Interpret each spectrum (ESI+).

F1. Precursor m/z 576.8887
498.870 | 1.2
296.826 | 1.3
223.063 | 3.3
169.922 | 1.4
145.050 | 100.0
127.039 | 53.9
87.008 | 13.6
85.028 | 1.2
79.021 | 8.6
By mass alone: 145.050 C6H9O4+, 127.039 C6H7O3+, 87.008 C3H3O3+. Observed at 4.6 min.

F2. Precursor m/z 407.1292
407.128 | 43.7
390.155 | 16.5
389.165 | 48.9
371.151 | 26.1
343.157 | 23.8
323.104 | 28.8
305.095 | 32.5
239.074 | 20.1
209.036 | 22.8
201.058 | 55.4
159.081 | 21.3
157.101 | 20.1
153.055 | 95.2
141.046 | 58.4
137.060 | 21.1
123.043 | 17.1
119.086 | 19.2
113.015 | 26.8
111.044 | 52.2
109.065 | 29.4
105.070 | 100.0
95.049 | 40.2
Likely calcium adduct ion: CaC15H29NO7S+. Observed at 4.6 min.

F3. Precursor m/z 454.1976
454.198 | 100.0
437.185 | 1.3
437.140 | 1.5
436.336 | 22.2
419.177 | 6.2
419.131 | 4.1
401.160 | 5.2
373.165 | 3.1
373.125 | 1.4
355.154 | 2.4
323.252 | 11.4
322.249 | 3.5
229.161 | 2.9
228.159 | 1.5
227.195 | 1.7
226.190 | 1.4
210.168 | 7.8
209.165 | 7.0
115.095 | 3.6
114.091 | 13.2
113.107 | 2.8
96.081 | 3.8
By mass alone: 114.091 C6H12NO+, 113.107 C6H13N2+, 96.081 C6H10N+. Observed at 4.4 min.

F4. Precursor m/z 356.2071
339.181 | 20.7 = C18H27O6+ loss of NH3
339.144 | 87.8
338.196 | 79.1 = C18H28NO5+ loss of H2O
321.170 | 42.6 = C18H25O5+ loss of H2O + NH3
321.133 | 100.0
320.186 | 26.2 = C18H26NO4+ loss of 2 H2O
303.159 | 90.0 = C18H23O4+ loss of 2 H2O + NH3
303.122 | 45.7
293.138 | 31.9 = C16H21O5+ loss of C2H9NO
285.148 | 17.4 = C18H21O3+ loss of H9NO3
285.112 | 13.2
275.164 | 27.7 = C17H23O3+ loss of CH7NO3
275.127 | 42.4 = C16H19O4+ loss of C2H11NO2
257.153 | 21.3 = C17H21O2+ loss of CH9NO4
257.118 | 20.6 = C16H17O3+ loss of C2H13NO3
231.138 | 13.2 = C15H19O2+
229.122 | 16.8 = C15H17O2+
213.163 | 15.5 = C16H21+
171.117 | 17.0 = C13H15+
114.091 | 16.6
96.081 | 42.9
94.065 | 49.5
The ion is C18H30NO6+. Observed at 4.5 min.

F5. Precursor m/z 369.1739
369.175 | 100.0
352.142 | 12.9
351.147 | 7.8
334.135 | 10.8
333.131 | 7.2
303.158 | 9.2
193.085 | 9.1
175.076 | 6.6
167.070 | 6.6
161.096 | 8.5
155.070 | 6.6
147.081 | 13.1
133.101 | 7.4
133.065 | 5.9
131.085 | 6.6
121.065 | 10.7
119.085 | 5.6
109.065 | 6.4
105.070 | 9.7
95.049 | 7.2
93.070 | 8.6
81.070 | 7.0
By mass alone: 167.070 C9H11O3+, 161.096 C11H13O+, 155.070 C8H11O3+, 133.101 C10H13+, 131.085 C10H11+, 121.065 C8H9O+, 119.085 C9H11+, 109.065 C7H9O+, 105.070 C8H9+, 95.049 C6H7O+, 93.070 C7H9+, 81.070 C6H9+. Observed at 4.4 min.

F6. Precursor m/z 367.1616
367.163 | 68.1 = C16H23N4O6+ (precursor)
350.163 | 11.7
350.125 | 4.4
349.173 | 12.7
349.132 | 8.4
332.153 | 8.0
331.155 | 6.7
322.139 | 100.0 = C15H20N3O5+ loss of CH3NO
321.135 | 5.1
313.142 | 6.4
303.160 | 5.0
303.122 | 5.4
285.149 | 9.8
278.151 | 9.1 = C14H20N3O3+ loss of C2H3NO3
271.132 | 4.7
243.138 | 5.5
215.107 | 4.8 = C14H15O2+
188.082 | 24.5 = C10H10N3O+
173.096 | 5.0 = C12H13O+
171.116 | 5.1 = C13H15+
162.103 | 7.6 = C9H12N3+
135.080 | 6.0 = C9H11O+
Best ion formula, uncertain: C16H23N4O6+. This scan alone may not settle the call. Observed at 4.3 min.

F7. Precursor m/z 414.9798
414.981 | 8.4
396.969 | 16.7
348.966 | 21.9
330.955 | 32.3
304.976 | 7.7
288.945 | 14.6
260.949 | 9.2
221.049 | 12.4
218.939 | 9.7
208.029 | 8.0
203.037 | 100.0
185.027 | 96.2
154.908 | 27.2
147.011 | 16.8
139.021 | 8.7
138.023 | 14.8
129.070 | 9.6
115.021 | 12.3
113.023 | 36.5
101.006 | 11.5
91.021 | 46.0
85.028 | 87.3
Neutral losses: H2O to 396.969. By mass alone: 129.070 C10H9+, 113.023 C5H5O3+, 85.028 C4H5O2+. Tentative formulas, best first: C17H13Cl2O6S+, score 0.08. Observed at 4.5 min.

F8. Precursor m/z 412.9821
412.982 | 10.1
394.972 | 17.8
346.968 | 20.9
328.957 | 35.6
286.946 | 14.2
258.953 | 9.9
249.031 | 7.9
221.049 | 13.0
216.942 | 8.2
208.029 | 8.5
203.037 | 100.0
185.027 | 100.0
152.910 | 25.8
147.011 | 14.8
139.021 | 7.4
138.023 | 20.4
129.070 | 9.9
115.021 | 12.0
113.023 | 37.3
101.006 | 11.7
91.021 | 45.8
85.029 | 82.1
Likely metal adduct ion. Observed at 4.5 min.

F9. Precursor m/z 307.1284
307.128 | 100.0 = C15H19N2O5+ (precursor)
290.138 | 2.7
289.150 | 5.4
289.116 | 5.3
279.134 | 15.4 = C14H19N2O4+ loss of CO
275.139 | 6.6
275.102 | 2.3 = C14H15N2O4+ loss of CH4O
272.092 | 4.0 = C15H14NO4+ loss of H2O + NH3
271.134 | 2.3
261.124 | 16.2 = C14H17N2O3+ loss of CH2O2
247.110 | 5.6
246.112 | 5.3 = C14H16NO3+ loss of CH3NO2
245.130 | 3.3
244.097 | 2.6 = C14H14NO3+ loss of CH5NO2
243.138 | 3.9
243.113 | 21.5 = C14H15N2O2+ loss of CH2O2 + H2O
218.117 | 2.1 = C13H16NO2+ loss of C2H3NO3
196.097 | 7.2 = C10H14NO3+
187.111 | 2.4 = C13H15O+
145.101 | 2.5 = C11H13+
138.091 | 2.1 = C8H12NO+
124.076 | 2.8 = C7H10NO+
Best ion formula, uncertain: C15H19N2O5+. This scan alone may not settle the call. Observed at 4.4 min.

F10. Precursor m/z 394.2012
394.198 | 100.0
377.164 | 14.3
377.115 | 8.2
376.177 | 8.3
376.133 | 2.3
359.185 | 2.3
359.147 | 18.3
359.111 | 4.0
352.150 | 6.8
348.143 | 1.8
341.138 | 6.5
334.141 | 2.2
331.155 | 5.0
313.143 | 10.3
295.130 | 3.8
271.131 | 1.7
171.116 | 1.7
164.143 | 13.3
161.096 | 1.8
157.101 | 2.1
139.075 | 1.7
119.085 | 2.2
By mass alone: 171.116 C13H15+, 164.143 C11H18N+, 157.101 C12H13+, 119.085 C9H11+. Observed at 4.3 min.

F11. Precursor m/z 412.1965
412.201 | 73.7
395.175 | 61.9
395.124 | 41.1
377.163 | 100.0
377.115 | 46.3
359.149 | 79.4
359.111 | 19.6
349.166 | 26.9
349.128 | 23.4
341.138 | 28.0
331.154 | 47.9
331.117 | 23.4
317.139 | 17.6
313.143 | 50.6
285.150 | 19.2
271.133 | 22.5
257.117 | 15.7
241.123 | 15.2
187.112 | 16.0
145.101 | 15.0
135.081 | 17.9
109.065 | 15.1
By mass alone: 145.101 C11H13+, 135.081 C9H11O+, 109.065 C7H9O+. Observed at 4.5 min.

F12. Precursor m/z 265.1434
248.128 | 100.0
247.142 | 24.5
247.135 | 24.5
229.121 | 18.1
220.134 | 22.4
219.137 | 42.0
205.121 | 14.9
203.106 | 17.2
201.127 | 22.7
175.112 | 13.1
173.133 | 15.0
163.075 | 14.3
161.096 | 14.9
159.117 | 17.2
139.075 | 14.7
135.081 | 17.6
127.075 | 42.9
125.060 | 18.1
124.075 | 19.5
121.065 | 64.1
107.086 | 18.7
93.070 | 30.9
Neutral losses: CH2O2 to 219.137, C2H4O2 to 205.121, CH2O2 + H2O to 201.127. By mass alone: 173.133 C13H17+, 159.117 C12H15+, 135.081 C9H11O+, 127.075 C7H11O2+, 125.060 C7H9O2+, 121.065 C8H9O+, 107.086 C8H11+, 93.070 C7H9+. Observed at 4.5 min.

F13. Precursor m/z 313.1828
313.183 | 100.0 = C17H29O3S+ (precursor)
295.173 | 42.9 = C17H27O2S+ loss of H2O
277.163 | 11.1 = C17H25OS+ loss of 2 H2O
249.167 | 11.5 = C16H25S+ loss of CH2O2 + H2O
235.152 | 11.9 = C15H23S+ loss of C2H6O3
227.110 | 13.5 = C12H19O2S+ loss of C5H10O
209.099 | 9.4 = C12H17OS+
159.047 | 19.1 = C7H11O2S+
157.032 | 27.5 = C7H9O2S+
145.101 | 15.6 = C11H13+
141.037 | 37.2 = C7H9OS+
131.085 | 12.9 = C10H11+
125.042 | 9.7 = C7H9S+
123.117 | 15.2 = C9H15+
115.058 | 10.3 = C6H11S+
113.042 | 19.2 = C6H9S+
111.026 | 25.6 = C6H7S+
109.101 | 11.6 = C8H13+
107.085 | 9.9 = C8H11+
97.011 | 19.5 = C5H5S+
95.085 | 13.3 = C7H11+
81.070 | 13.9 = C6H9+
Best ion formula, uncertain: C17H29O3S+. Observed at 4.5 min.

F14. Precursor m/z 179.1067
179.106 | 100.0 = C11H15O2+ (precursor)
161.096 | 29.1 = C11H13O+ loss of H2O
161.060 | 3.8
151.112 | 6.9 = C10H15O+ loss of CO
138.091 | 11.3
137.096 | 5.6 = C9H13O+ loss of C2H2O
137.071 | 2.7
137.060 | 3.9 = C8H9O2+ loss of C3H6
135.117 | 3.0 = C10H15+ loss of CO2
133.101 | 45.3 = C10H13+ loss of CH2O2
133.065 | 3.2 = C9H9O+ loss of C2H6O
121.065 | 5.2 = C8H9O+ loss of C3H6O
119.086 | 7.8 = C9H11+ loss of C2H4O2
110.096 | 5.1
109.101 | 4.5 = C8H13+ loss of C3H2O2
109.065 | 3.7 = C7H9O+ loss of C4H6O
107.086 | 21.3 = C8H11+ loss of C3H4O2
105.070 | 10.7 = C8H9+ loss of C3H6O2
95.049 | 3.5 = C6H7O+ loss of C5H8O
93.070 | 9.4 = C7H9+ loss of C4H6O2
91.054 | 6.3 = C7H7+ loss of C4H8O2
81.070 | 2.8 = C6H9+ loss of C5H6O2
Likely formula C11H14O2 ([M+H]+, ion C11H15O2+). Observed at 4.6 min.
Structure candidates, most likely first: Loliolide, CC1(C)CC(O)CC2(C)OC(=O)C=C12 as [M+H-H2O]+, p=0.19; 4a,7-dimethyl-6,8a-dihydro-5H-chromen-2-one, CC1=CC2OC(=O)C=CC2(C)CC1 as [M+H]+, p=0.04; none of these, p=0.77

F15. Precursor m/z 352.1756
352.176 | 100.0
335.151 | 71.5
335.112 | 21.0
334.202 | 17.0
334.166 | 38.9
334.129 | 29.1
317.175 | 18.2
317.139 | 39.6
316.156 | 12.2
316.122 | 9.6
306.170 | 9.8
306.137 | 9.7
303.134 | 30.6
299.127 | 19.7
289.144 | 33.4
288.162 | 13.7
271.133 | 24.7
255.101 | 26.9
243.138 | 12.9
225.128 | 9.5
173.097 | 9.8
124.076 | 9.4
Likely formula C18H22O6 ([M+NH4]+, ion C18H26NO6+). Observed at 4.5 min.

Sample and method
Source given for the study: environmental samples
Mass spectrometer: Q Exactive
Preparation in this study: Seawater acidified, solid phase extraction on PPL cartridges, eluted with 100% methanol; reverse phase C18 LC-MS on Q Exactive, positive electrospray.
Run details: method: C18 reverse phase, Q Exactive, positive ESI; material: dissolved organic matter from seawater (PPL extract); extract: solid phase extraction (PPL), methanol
Project: Lab ETNP 2017 and 2018
